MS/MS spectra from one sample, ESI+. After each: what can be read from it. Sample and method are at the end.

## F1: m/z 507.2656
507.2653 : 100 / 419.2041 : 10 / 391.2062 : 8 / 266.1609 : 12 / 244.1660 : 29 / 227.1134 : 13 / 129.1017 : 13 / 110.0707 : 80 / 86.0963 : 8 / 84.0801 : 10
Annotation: By mass alone: 86.0963 C5H12N+, 84.0801 C5H10N+. Formula candidates: C21H39N4O10+, score 0.36. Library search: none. Retention time: 1.9 min.

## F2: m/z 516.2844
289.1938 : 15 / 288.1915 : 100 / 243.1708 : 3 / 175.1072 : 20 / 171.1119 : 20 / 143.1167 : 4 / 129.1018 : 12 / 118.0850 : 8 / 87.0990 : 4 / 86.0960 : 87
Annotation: By mass alone: 118.0850 C5H12NO2+, 86.0960 C5H12N+. Often a marker: 86.0960 (leucine or isoleucine immonium); isomers are possible. No formula scored well. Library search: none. Retention time: 1.9 min.

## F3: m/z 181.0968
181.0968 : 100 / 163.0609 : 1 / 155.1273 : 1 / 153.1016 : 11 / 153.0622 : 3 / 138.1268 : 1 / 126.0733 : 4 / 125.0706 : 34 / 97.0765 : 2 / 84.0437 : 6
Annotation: Composition C9H13N2O2+; not identified further. This scan alone may not settle the call. Retention time: 1.9 min.
Fragment ions: 84.0437: C4H6NO+ loss of C5H7NO; 97.0765: C5H9N2+ loss of C4H4O2; 125.0706: C6H9N2O+ loss of C3H4O; 153.1016: C8H13N2O+ loss of CO; 181.0968: C9H13N2O2+ (precursor)

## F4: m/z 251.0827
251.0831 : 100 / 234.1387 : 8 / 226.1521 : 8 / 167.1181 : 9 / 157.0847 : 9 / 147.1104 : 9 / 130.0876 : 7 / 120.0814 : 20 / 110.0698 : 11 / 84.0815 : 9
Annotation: Composition C10H16N2NaO2S+; not identified further. This ion alone may not settle the call. Retention time: 1.9 min.

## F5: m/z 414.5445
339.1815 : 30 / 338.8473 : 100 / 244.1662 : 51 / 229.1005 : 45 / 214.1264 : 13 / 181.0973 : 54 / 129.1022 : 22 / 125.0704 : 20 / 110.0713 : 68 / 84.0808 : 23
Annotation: By mass alone: 84.0808 C5H10N+. Often a marker: 84.0808 (lysine or pipecolate immonium); isomers are possible. No formula scored well. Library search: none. Retention time: 1.9 min.

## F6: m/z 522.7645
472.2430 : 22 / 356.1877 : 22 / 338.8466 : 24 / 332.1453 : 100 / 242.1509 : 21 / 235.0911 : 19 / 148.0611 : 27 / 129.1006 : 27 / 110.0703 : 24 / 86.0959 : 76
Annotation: By mass alone: 86.0959 C5H12N+. Often a marker: 86.0959 (leucine or isoleucine immonium); isomers are possible. No formula scored well. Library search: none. Retention time: 1.9 min.

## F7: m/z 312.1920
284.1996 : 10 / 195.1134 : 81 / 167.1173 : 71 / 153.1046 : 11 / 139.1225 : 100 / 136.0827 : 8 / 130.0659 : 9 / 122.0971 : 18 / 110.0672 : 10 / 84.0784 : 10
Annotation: Ion formula probably C15H26N3O4+. This spectrum alone may not be enough to confirm it. Retention time: 1.9 min.
Fragment ions: 122.0971: C8H12N+ loss of C7H14N2O4; 130.0659: C9H8N+ loss of C6H18N2O4; 139.1225: C8H15N2+ loss of C7H11NO4; 167.1173: C9H15N2O+ loss of C6H11NO3; 195.1134: C10H15N2O2+ loss of C5H11NO2

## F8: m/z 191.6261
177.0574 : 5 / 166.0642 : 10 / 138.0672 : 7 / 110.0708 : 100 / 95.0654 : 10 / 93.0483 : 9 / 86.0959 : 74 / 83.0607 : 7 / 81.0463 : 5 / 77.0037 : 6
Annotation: No formula scored well. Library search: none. Retention time: 2.0 min.

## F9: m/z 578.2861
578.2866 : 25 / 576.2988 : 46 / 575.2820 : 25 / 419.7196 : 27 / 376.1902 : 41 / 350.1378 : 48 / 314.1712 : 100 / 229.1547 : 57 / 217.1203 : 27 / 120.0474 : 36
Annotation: Likely formula C24H43N5O9S ([M+H]+, ion C24H44N5O9S+). Retention time: 2.0 min.
Structure candidates for C24H43N5O9S [M+H]+, most likely first: 7% CC(C)CC(NC(=O)C1CCCN1C(=O)C(CCS(C)=O)NC(=O)C(NC(=O)C(N)C(C)O)C(C)O)C(=O)O (in silico); 3% CCC(C)C(NC(=O)C1CCCN1C(=O)C(CCS(C)=O)NC(=O)C(NC(=O)C(N)C(C)O)C(C)O)C(=O)O (in silico); 90% none of these
Fragment ions: 120.0474: C4H10NOS+; 229.1547: C11H21N2O3+; 314.1712: C14H24N3O5+; 350.1378: C13H24N3O6S+; 376.1902: C16H30N3O5S+; 578.2866: C24H44N5O9S+ (precursor)

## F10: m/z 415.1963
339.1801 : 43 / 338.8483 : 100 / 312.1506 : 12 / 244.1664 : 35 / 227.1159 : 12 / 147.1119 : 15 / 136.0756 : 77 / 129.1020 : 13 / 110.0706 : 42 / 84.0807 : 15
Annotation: Ion formula probably C21H27N4O5+. This scan alone may not settle the call. Retention time: 2.0 min.
Fragment ions: 84.0807: C5H10N+; 110.0706: C5H8N3+; 129.1020: C6H13N2O+; 136.0756: C8H10NO+; 147.1119: C6H15N2O2+; 227.1159: C14H15N2O+ loss of C7H12N2O4; 339.1801: C19H23N4O2+ loss of C2H4O3

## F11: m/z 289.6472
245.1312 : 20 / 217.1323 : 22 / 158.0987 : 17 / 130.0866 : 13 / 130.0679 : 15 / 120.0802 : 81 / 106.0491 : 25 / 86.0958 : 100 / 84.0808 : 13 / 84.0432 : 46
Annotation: By mass alone: 86.0958 C5H12N+, 84.0808 C5H10N+. Often a marker: 86.0958 (leucine or isoleucine immonium); isomers are possible. No formula scored well. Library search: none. Retention time: 2.0 min.

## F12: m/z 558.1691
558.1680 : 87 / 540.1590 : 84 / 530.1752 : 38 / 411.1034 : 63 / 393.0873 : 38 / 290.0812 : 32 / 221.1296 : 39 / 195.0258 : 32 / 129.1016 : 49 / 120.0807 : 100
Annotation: Likely formula C22H31N5O8S2 ([M+H]+, ion C22H32N5O8S2+). Retention time: 2.0 min.
Fragment ions: 129.1016: C6H13N2O+; 411.1034: C18H23N2O5S2+ loss of C4H9N3O3; 530.1752: C21H32N5O7S2+ loss of CO; 540.1590: C22H30N5O7S2+ loss of H2O; 558.1680: C22H32N5O8S2+ (precursor)

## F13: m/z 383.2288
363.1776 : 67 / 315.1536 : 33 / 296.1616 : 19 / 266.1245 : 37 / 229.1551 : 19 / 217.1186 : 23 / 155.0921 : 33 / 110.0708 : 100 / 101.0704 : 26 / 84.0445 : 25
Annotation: Likely formula C18H30N4O5 ([M+H]+, ion C18H31N4O5+). Class: Polypeptides. This scan alone may not settle the call. Retention time: 2.0 min.
Structure candidates for C18H30N4O5 [M+H]+, most likely first: 7% CC(C)CC(NC(=O)C1CCCN1C(=O)CNC(=O)C1CCCN1)C(=O)O (in silico); 6% CCC(C)C(NC(=O)C1CCCN1C(=O)CNC(=O)C1CCCN1)C(=O)O (in silico); 87% none of these
Fragment ions: 84.0445: C4H6NO+; 101.0704: C4H9N2O+; 110.0708: C5H8N3+; 155.0921: C6H11N4O+; 217.1186: C9H17N2O4+ loss of C9H14N2O; 229.1551: C11H21N2O3+ loss of C7H10N2O2; 266.1245: C13H18N2O4+•

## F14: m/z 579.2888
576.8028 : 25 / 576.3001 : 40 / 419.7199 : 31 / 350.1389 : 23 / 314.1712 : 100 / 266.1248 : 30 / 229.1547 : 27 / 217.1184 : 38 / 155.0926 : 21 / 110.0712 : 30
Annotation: Likely formula C24H43N5O9S ([M+H]+, ion C24H44N5O9S+). What was isolated is the M+1 isotope of that ion. Retention time: 2.0 min.

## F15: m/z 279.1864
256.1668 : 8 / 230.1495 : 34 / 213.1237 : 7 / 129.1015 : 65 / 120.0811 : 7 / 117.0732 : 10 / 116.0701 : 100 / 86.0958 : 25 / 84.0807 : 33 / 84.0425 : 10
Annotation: Ion formula probably C19H23N2+. This scan alone may not settle the call. Some main peaks are unassigned, so the spectrum may be mixed. Retention time: 2.0 min.

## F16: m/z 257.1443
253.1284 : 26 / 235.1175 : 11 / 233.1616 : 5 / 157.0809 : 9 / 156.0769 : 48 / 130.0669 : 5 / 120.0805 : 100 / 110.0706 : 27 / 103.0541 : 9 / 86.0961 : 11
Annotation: By mass alone: 86.0961 C5H12N+. No formula scored well. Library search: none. Retention time: 2.0 min.

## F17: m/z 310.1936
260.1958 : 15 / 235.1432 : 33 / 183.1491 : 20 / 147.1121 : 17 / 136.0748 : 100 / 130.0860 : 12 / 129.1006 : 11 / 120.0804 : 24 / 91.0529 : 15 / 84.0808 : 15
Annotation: By mass alone: 84.0808 C5H10N+. Often a marker: 84.0808 (lysine or pipecolate immonium); isomers are possible. No formula scored well. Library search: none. Retention time: 2.0 min.

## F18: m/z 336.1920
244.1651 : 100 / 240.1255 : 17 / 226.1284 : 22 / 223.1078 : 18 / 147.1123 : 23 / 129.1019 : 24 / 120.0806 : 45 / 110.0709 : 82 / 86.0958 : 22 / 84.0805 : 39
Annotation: Tentatively Leu-Phe-Gly, CC(C)CC(N)C(=O)NC(Cc1ccccc1)C(=O)NCC(=O)O or a related isomer (C17H25N3O4, [M+H]+). Class: Polypeptides. This scan alone may not settle the call. Retention time: 2.0 min.
Structure candidates for C17H25N3O4 [M+H]+, most likely first: 31% Leu-Phe-Gly, CC(C)CC(N)C(=O)NC(Cc1ccccc1)C(=O)NCC(=O)O; 5% Ile-Phe-Gly, CCC(C)C(N)C(=O)NC(Cc1ccccc1)C(=O)NCC(=O)O; 64% none of these
Fragment ions: 84.0805: C5H10N+; 86.0958: C5H12N+; 110.0709: C5H8N3+; 129.1019: C6H13N2O+; 147.1123: C6H15N2O2+ loss of C11H11NO2; 223.1078: C11H15N2O3+ loss of C6H11NO; 240.1255: C15H16N2O+•; 244.1651: C11H22N3O3+ loss of C6H4O

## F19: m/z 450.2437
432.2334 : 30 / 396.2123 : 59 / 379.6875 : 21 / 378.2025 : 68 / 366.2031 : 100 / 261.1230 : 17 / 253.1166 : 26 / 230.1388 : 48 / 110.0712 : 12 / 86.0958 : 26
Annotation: Ion formula probably C19H36N3O9+. Retention time: 2.1 min.
Structure candidates for C19H35N3O9 [M+H]+, most likely first: 6% CC(C)CC(NCC(=O)C(O)C(O)C(O)CO)C(=O)NCC(=O)NC(C(=O)O)C(C)C (in silico); 4% CCC(C)C(NCC(=O)C(O)C(O)C(O)CO)C(=O)NCC(=O)NC(C(=O)O)C(C)C (in silico); 90% none of these
Fragment ions: 86.0958: C5H12N+; 110.0712: C5H8N3+; 230.1388: C11H20NO4+; 366.2031: C18H28N3O5+ loss of CH8O4; 378.2025: C19H28N3O5+ loss of H8O4; 396.2123: C19H30N3O6+ loss of 3 H2O; 432.2334: C19H34N3O8+ loss of H2O

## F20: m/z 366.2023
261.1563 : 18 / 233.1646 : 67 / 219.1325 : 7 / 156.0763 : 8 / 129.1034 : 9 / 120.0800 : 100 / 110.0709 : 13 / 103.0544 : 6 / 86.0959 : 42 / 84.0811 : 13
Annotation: Tentatively Phe-Leu-Ser, CC(C)CC(NC(=O)C(N)Cc1ccccc1)C(=O)NC(CO)C(=O)O or a related isomer (C18H27N3O5, [M+H]+). Class: Polypeptides. Retention time: 2.1 min.
Structure candidates for C18H27N3O5 [M+H]+, most likely first: 17% Phe-Ile-Ser, CCC(C)C(NC(=O)C(N)Cc1ccccc1)C(=O)NC(CO)C(=O)O; 17% Phe-Leu-Ser, CC(C)CC(NC(=O)C(N)Cc1ccccc1)C(=O)NC(CO)C(=O)O; 3% Leu-Phe-Ser, CC(C)CC(N)C(=O)NC(Cc1ccccc1)C(=O)NC(CO)C(=O)O; 63% none of these
Fragment ions: 84.0811: C5H10N+; 86.0959: C5H12N+; 103.0544: C8H7+; 110.0709: C5H8N3+; 156.0763: C6H10N3O2+; 219.1325: C9H19N2O4+ loss of C9H9NO; 233.1646: C14H21N2O+ loss of C4H7NO4

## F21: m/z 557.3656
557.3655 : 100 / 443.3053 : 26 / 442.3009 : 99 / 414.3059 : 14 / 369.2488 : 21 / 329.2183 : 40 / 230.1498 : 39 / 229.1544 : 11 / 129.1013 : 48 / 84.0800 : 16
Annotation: Tentatively CCC(C)C(NC(=O)C(NC(=O)C(CCCCN)NC(=O)C(N)C(C)O)C(C)C)C(=O)N1CCCC1C(=O)O or a related isomer (C26H48N6O7, [M+H]+). Retention time: 2.1 min.
Structure candidates for C26H48N6O7 [M+H]+, most likely first: 16% CCC(C)C(NC(=O)C(NC(=O)C(CCCCN)NC(=O)C(N)C(C)O)C(C)C)C(=O)N1CCCC1C(=O)O; 84% none of these
Fragment ions: 84.0800: C5H10N+; 129.1013: C6H13N2O+; 229.1544: C11H21N2O3+; 230.1498: C10H20N3O3+; 329.2183: C15H29N4O4+; 369.2488: C18H33N4O4+ loss of C8H16N2O3; 414.3059: C20H40N5O4+ loss of C6H9NO3; 442.3009: C21H40N5O5+ loss of C5H9NO2; 557.3655: C26H49N6O7+ (precursor)

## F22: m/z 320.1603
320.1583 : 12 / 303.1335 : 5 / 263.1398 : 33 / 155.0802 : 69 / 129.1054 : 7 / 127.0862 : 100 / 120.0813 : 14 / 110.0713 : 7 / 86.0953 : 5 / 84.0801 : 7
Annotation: Likely Gly-Pro-Phe, NCC(=O)N1CCCC1C(=O)NC(Cc1ccccc1)C(=O)O or a close isomer (C16H21N3O4, [M+H]+). Class: Polypeptides. Retention time: 2.1 min.
Structure candidates for C16H21N3O4 [M+H]+, most likely first: 72% Gly-Pro-Phe, NCC(=O)N1CCCC1C(=O)NC(Cc1ccccc1)C(=O)O; 28% none of these
Fragment ions: 84.0801: C5H10N+; 86.0953: C5H12N+; 110.0713: C5H8N3+; 127.0862: C6H11N2O+ loss of C10H11NO3; 155.0802: C7H11N2O2+ loss of C9H11NO2; 263.1398: C14H19N2O3+ loss of C2H3NO; 303.1335: C16H19N2O4+ loss of NH3; 320.1583: C16H22N3O4+ (precursor)

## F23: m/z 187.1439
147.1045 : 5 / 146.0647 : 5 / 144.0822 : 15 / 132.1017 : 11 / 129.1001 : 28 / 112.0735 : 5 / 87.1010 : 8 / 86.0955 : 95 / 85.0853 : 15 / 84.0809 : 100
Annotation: Composition C9H19N2O2+; not identified further. This scan alone may not settle the call. Retention time: 2.1 min.
Fragment ions: 84.0809: C5H10N+ loss of C4H9NO2; 86.0955: C5H12N+ loss of C4H7NO2; 132.1017: C6H14NO2+ loss of C3H5N

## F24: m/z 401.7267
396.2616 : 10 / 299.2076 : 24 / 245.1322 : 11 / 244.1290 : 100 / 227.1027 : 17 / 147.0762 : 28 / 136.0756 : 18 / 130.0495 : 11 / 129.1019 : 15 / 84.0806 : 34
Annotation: By mass alone: 130.0495 C5H8NO3+, 84.0806 C5H10N+. Often a marker: 84.0806 (lysine or pipecolate immonium); isomers are possible. No formula scored well. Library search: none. Retention time: 2.1 min.

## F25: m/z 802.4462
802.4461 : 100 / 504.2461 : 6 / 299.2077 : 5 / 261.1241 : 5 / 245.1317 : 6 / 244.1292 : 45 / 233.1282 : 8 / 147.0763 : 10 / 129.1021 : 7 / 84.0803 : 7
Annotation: Tentatively CC(NC(=O)C(N)CCCCN)C(=O)NC(C(=O)N1CCCC1C(=O)NC(Cc1ccc(O)cc1)C(=O)N1CCCC1C(=O)NC(CCC(N)=O)C(=O)O)C(C)C or a related isomer (C38H59N9O10, [M+H]+). Class: Carboxylic acids and derivatives. Retention time: 2.1 min.
Structure candidates for C38H59N9O10 [M+H]+, most likely first: 56% CC(NC(=O)C(N)CCCCN)C(=O)NC(C(=O)N1CCCC1C(=O)NC(Cc1ccc(O)cc1)C(=O)N1CCCC1C(=O)NC(CCC(N)=O)C(=O)O)C(C)C; 44% none of these
Fragment ions: 84.0803: C5H10N+; 129.1021: C6H13N2O+; 147.0763: C5H11N2O3+; 233.1282: C13H17N2O2+; 299.2077: C14H27N4O3+; 802.4461: C38H60N9O10+ (precursor)

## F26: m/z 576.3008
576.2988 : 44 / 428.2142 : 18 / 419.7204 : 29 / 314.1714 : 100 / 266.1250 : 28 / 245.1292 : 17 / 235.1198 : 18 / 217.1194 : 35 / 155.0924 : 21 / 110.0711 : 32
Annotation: Ion formula probably C28H42N5O8+. This scan alone may not settle the call. Retention time: 2.1 min.
Fragment ions: 110.0711: C5H8N3+; 155.0924: C6H11N4O+; 217.1194: C9H17N2O4+; 245.1292: C14H17N2O2+; 266.1250: C11H16N5O3+; 314.1714: C14H24N3O5+; 576.2988: C28H42N5O8+ (precursor)

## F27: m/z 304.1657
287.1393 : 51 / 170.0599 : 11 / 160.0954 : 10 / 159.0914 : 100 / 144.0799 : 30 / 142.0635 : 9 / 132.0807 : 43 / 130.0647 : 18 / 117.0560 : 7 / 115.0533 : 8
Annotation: Tentatively tryptophylvaline, CC(C)C(NC(=O)C(N)Cc1c[nH]c2ccccc12)C(=O)O or a related isomer (C16H21N3O3, [M+H]+). Class: Carboxylic acids and derivatives. Retention time: 2.1 min.
Structure candidates for C16H21N3O3 [M+H]+, most likely first: 57% tryptophylvaline, CC(C)C(NC(=O)C(N)Cc1c[nH]c2ccccc12)C(=O)O; 11% Val-trp, CC(C)C(N)C(=O)NC(Cc1c[nH]c2ccccc12)C(=O)O; 32% none of these
Fragment ions: 115.0533: C9H7+ loss of C7H15N3O3; 130.0647: C9H8N+ loss of C7H14N2O3; 132.0807: C9H10N+ loss of C7H12N2O3; 144.0799: C10H10N+ loss of C6H12N2O3; 159.0914: C10H11N2+ loss of C6H11NO3; 170.0599: C11H8NO+ loss of C5H14N2O2; 287.1393: C16H19N2O3+ loss of NH3

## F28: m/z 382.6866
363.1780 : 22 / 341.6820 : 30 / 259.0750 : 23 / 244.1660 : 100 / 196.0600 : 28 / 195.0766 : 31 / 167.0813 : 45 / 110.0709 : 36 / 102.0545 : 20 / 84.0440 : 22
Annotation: By mass alone: 102.0545 C4H8NO2+, 84.0440 C4H6NO+. Often a marker: 84.0440 (glutamate or glutamine fragment); isomers are possible. No formula scored well. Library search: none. Retention time: 2.1 min.

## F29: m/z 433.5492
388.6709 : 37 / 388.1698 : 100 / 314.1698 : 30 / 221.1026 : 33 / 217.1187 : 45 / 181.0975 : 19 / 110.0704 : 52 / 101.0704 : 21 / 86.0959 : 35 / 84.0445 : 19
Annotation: By mass alone: 101.0704 C4H9N2O+, 86.0959 C5H12N+, 84.0445 C4H6NO+. Often a marker: 86.0959 (leucine or isoleucine immonium), 84.0445 (glutamate or glutamine fragment); isomers are possible. No formula scored well. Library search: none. Retention time: 2.1 min.

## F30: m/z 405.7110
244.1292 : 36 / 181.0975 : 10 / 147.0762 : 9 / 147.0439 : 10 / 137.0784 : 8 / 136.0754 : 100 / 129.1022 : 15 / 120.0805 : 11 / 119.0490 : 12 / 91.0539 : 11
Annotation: By mass alone: 91.0539 C7H7+. No formula scored well. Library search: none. Retention time: 2.2 min.

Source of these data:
Species named by the depositors: Homo sapiens
Acquired on: maXis
Study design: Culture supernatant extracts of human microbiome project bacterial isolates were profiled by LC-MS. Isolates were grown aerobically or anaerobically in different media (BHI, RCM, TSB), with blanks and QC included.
This injection: medium: tryptic soy broth; extract: SPE, 100% methanol elution; material: culture supernatant; method: C18 reverse phase, positive ESI, maXis Impact HD; setting: aerobic; strain: Staphylococcus aureus MRSA177
Title: HMP cultures full set
Tags: bacteria, cultures, gut
